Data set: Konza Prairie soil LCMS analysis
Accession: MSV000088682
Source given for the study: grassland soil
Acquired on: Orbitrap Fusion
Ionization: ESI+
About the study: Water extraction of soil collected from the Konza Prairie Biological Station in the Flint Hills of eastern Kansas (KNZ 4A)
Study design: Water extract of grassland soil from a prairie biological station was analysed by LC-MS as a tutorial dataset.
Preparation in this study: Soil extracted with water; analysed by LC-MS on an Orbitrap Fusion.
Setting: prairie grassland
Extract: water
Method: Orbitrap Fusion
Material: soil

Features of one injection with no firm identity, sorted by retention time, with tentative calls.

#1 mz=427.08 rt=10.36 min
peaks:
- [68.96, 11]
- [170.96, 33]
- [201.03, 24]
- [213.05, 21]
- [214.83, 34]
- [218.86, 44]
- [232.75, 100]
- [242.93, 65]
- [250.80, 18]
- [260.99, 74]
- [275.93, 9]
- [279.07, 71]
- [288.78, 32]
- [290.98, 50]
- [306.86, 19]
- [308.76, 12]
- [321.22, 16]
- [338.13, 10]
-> Likely inorganic or metal-containing ion.

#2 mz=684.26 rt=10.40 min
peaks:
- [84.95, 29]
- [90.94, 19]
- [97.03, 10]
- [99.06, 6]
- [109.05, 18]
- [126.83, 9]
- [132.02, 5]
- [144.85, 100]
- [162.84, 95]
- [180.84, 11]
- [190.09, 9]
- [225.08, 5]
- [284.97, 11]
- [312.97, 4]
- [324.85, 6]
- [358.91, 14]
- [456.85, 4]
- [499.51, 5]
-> Ion formula probably C24H46NO21+.

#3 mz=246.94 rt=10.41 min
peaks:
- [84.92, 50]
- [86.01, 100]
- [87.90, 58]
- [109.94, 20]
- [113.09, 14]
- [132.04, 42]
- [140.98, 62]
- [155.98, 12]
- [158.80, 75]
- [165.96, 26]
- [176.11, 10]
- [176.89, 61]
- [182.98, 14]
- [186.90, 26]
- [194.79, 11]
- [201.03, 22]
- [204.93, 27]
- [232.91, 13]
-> Likely inorganic or metal-containing ion.

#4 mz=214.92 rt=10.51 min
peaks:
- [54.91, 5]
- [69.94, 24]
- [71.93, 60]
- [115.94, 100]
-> Likely inorganic or metal-containing ion.

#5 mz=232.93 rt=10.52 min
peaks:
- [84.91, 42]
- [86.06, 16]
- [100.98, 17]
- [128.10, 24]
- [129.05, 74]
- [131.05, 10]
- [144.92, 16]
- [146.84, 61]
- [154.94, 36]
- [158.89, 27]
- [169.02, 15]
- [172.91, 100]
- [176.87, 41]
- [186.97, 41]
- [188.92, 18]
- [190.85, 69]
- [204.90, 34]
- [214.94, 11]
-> Likely inorganic or metal-containing ion.

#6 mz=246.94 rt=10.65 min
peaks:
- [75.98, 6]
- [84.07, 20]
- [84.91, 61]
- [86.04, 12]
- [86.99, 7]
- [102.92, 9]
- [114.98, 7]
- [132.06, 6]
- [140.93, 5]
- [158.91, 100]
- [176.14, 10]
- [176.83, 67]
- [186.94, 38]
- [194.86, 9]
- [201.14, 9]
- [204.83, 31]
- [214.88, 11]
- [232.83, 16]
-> Likely inorganic or metal-containing ion.

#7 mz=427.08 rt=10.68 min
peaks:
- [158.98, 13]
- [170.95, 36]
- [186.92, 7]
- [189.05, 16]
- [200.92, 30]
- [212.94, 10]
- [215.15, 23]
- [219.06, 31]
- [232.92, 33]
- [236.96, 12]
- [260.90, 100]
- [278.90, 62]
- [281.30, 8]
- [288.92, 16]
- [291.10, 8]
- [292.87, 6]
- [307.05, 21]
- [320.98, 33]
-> Likely inorganic or metal-containing ion.

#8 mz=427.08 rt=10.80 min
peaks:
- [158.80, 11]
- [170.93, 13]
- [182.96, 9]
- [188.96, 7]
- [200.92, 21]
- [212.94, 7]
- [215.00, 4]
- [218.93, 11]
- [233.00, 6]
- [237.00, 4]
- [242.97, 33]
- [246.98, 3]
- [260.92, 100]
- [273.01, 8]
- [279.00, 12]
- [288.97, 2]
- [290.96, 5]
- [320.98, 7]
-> Likely inorganic or metal-containing ion.

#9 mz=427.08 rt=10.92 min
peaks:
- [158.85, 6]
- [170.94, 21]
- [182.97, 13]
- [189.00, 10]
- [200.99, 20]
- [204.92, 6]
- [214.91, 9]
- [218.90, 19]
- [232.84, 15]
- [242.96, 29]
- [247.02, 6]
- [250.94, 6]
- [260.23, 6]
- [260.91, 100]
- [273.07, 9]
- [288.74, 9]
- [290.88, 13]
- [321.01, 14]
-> Likely inorganic or metal-containing ion.

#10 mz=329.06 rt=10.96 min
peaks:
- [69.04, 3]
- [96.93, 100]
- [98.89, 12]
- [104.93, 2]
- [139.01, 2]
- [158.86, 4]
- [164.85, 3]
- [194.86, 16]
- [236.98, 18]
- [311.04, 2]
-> Likely inorganic or metal-containing ion.

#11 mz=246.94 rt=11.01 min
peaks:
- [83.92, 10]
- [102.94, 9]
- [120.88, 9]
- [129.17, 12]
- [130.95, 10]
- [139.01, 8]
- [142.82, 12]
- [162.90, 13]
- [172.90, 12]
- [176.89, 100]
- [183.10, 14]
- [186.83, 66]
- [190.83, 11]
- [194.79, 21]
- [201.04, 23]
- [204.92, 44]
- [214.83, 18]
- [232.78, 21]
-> Likely inorganic or metal-containing ion.

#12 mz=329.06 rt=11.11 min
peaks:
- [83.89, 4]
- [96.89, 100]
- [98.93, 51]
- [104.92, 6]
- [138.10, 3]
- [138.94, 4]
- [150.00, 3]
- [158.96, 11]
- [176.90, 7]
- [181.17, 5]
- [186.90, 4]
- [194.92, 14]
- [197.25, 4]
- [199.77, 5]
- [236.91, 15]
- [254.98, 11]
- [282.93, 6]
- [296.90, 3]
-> Likely inorganic or metal-containing ion.

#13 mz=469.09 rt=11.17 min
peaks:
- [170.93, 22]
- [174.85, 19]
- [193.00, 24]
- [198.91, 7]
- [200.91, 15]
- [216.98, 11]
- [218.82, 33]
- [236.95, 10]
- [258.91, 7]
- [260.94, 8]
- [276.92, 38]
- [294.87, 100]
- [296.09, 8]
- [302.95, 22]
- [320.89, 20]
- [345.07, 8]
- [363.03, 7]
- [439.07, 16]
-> Likely inorganic or metal-containing ion.

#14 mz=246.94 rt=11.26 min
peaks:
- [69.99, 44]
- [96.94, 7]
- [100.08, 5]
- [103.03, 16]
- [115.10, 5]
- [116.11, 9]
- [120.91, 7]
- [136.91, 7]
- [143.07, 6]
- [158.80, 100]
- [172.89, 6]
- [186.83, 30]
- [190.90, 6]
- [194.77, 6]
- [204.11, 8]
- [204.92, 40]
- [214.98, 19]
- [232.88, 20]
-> Likely inorganic or metal-containing ion.

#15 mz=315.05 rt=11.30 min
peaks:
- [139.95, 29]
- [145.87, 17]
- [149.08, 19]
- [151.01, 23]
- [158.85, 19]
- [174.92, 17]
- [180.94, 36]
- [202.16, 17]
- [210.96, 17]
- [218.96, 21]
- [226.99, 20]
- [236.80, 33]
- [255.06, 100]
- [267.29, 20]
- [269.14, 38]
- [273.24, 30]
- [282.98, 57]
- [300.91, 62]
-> Ion formula probably C16H11O7+.

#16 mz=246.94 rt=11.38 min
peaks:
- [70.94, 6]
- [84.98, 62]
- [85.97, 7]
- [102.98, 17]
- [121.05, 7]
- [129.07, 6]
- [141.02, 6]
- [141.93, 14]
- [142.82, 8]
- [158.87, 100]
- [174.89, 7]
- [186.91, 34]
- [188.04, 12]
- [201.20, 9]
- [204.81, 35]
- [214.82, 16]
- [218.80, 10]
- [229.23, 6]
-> Likely inorganic or metal-containing ion.

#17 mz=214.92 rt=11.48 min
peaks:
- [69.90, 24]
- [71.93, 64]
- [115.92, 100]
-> Likely inorganic or metal-containing ion.

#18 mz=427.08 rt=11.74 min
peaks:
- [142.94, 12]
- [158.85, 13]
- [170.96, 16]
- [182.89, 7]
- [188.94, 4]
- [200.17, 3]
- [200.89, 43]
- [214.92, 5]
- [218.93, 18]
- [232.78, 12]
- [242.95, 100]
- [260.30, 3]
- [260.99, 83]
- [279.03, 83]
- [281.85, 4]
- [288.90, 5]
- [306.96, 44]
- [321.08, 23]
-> Likely inorganic or metal-containing ion.

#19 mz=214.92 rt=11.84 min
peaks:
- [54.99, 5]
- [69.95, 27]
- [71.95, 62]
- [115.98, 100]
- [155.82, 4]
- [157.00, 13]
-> Likely inorganic or metal-containing ion.

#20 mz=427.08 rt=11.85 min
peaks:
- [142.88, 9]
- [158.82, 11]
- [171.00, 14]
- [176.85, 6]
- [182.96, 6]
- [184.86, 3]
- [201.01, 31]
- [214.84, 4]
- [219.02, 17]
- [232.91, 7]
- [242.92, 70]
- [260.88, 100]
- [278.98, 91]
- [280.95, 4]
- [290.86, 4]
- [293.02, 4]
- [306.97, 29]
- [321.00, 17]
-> Likely inorganic or metal-containing ion.

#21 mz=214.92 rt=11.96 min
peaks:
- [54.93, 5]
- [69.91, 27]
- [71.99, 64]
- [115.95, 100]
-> Likely inorganic or metal-containing ion.

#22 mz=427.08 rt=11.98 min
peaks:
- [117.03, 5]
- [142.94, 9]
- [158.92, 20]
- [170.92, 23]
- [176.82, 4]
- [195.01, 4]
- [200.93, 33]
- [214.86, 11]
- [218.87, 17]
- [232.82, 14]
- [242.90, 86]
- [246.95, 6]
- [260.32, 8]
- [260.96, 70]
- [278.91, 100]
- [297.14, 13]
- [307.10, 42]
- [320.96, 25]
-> Likely inorganic or metal-containing ion.

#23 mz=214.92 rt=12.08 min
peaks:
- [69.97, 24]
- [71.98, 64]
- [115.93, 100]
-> Likely inorganic or metal-containing ion.

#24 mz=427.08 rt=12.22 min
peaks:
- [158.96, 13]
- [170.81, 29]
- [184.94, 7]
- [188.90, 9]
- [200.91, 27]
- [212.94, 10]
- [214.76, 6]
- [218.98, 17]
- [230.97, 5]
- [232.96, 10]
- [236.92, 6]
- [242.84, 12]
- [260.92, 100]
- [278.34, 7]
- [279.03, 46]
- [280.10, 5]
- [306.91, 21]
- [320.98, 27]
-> Likely inorganic or metal-containing ion.

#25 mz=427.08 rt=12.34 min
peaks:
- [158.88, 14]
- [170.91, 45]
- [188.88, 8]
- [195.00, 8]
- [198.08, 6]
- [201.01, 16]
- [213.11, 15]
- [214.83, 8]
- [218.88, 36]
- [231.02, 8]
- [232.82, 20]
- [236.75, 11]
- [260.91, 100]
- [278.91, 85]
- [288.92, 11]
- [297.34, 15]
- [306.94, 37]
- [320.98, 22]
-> Likely inorganic or metal-containing ion.
